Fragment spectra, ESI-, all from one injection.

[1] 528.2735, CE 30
78.0223 = 1.3
78.9578 = 8.6
91.0628 = 1.2
96.9608 = 1.3
124.0591 = 1.5
140.0111 = 14.6 <C2H7NO4P->
188.1577 = 1.6
196.0377 = 7.5 <C5H11NO5P->
218.8342 = 2.2
242.0431 = 8.7 <C6H13NO7P->
259.2435 = 8.2 <C19H31->
303.1916 = 1.7
303.2329 = 100.0 <C20H31O2->
303.2728 = 2.1
528.2728 = 13.2 <C26H43NO8P- precursor>
Interpretation: Ion C26H43NO8P-, likely [M-H]- of C26H44NO8P; structure open. (p = 0.86). It comes off at 1.2 min.
Structure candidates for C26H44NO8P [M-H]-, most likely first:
- CCCCCC=CCC=CCC=CCC=CCCCC(=O)OC(COC=O)COP(=O)(O)OCCN (in silico): 12%
- CCCCCC=CCC=CCC=CCC=CCCCC(=O)OCC(COP(=O)(O)OCCN)OC=O (in silico): 6%
- other: 82%

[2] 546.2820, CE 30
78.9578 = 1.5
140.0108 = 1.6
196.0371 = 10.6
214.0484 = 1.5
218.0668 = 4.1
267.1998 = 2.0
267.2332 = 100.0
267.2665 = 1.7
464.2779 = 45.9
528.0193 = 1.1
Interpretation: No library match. Candidate ion formulas, none certain: C28H40N3O8- (score 0.11, explains 84%). It comes off at 1.2 min.

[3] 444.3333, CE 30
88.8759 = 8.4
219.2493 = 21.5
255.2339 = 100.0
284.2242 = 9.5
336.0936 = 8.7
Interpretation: Tentative composition C24H46NO6-. It comes off at 1.3 min.

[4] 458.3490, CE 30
81.8893 = 1.5
108.9070 = 1.1
217.7638 = 4.3
255.2331 = 100.0 <C16H31O2->
255.2643 = 2.8
401.2339 = 1.3
Interpretation: Tentative composition C25H48NO6-. (p = 0.84). It comes off at 1.3 min.

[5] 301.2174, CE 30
71.0630 = 5.3
132.0942 = 5.6 <C10H12-•>
189.1883 = 6.7
257.2272 = 28.1 <C19H29- (loss of CO2)>
301.2178 = 100.0 <C20H29O2- precursor>
Interpretation: Ion C20H29O2-, likely [M-H]- of C20H30O2; structure open. (p = 0.89). It comes off at 1.3 min.

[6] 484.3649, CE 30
74.8117 = 1.6
94.4048 = 1.8
281.2488 = 100.0 <C18H33O2->
403.4813 = 1.8
Interpretation: Ion formula C27H50NO6-; adduct and structure open. This scan alone may not settle the call. (p = 0.91). It comes off at 1.4 min.

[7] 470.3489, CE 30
72.1017 = 3.8
81.9677 = 3.2
102.8632 = 3.4
279.0941 = 3.2
281.2484 = 100.0 <C18H33O2- (loss of C8H15NO4)>
436.2024 = 3.7
Interpretation: Tentative composition C26H48NO6-. (p = 0.84). It comes off at 1.4 min.

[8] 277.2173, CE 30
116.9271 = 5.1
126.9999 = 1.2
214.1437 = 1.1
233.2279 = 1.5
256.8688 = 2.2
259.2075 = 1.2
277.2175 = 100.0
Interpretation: Tentative composition C18H29O2-. It comes off at 1.4 min.

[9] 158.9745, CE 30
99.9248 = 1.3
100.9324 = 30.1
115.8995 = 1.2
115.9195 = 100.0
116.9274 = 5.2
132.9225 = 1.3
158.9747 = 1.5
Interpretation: Reads as inorganic or metal-containing ion. (p = 0.80). It comes off at 1.5 min.

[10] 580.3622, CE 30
78.9580 = 3.3
159.8109 = 1.5
168.0426 = 1.4
177.0310 = 1.5
224.0685 = 8.2 <C7H15NO5P->
281.2487 = 100.0 <C18H33O2->
281.2842 = 2.5
422.3549 = 1.4
433.6907 = 1.4
506.2458 = 2.5
506.3253 = 49.1 <C25H49NO7P- (loss of C3H6O2)>
Interpretation: Tentatively the lipid LPC 18:1 (C26H52NO7P, [M+CH3COO]-). (p = 0.56). It comes off at 1.5 min.

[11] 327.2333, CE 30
79.0923 = 9.9
189.2084 = 8.7
219.2290 = 14.3
229.1936 = 10.8
283.2426 = 56.7 <C21H31- (loss of CO2)>
327.2332 = 100.0 <C22H31O2- precursor>
Interpretation: Tentatively the lipid FA 22:6 (C22H32O2, [M-H]-). (p = 0.52). It comes off at 1.5 min.

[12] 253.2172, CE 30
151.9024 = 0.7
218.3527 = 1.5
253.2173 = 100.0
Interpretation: Ion formula C16H29O2-; adduct and structure open. This scan alone may not settle the call. It comes off at 1.6 min.

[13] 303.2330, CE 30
205.1953 = 2.8 <C15H25- (loss of C5H6O2)>
231.2120 = 1.1 <C17H27- (loss of C3H4O2)>
259.2433 = 10.1 <C19H31- (loss of CO2)>
285.2210 = 0.9
303.2330 = 100.0 <C20H31O2- precursor>
Interpretation: Ion C20H31O2-, likely [M-H]- of C20H32O2; structure open. Likely class: Fatty Acyls. (p = 0.97). It comes off at 1.7 min.

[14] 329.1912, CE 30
141.0161 = 0.6
313.1607 = 2.4
314.1679 = 7.7 <C23H22O-•>
329.1912 = 100.0 <C24H25O- precursor>
Interpretation: Tentative composition C24H25O-. (p = 0.50). It comes off at 1.8 min.
Structure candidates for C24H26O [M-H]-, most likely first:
- 2,4-Bis(1-methyl-1-phenylethyl)phenol, CC(C)(c1ccccc1)c1ccc(O)c(C(C)(C)c2ccccc2)c1: 30%
- other: 70%

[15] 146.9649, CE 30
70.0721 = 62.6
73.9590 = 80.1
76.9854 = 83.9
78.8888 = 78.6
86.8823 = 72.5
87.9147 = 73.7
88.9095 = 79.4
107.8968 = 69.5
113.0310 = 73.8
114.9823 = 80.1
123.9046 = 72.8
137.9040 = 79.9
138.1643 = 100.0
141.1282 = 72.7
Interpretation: Reads as inorganic or metal-containing ion. (p = 0.65). It comes off at 1.9 min.

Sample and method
Source: Homo sapiens
Mass spectrometer: Thermo Q Exactive HF hybrid Orbitrap
Time: 12 days
Material: iPSC-derived cardiomyocytes
Mass range: lowmz
Genotype: HADHA mutant
Treatment: fatty acid supplementation
Method: reversed phase C18, negative mode
Study: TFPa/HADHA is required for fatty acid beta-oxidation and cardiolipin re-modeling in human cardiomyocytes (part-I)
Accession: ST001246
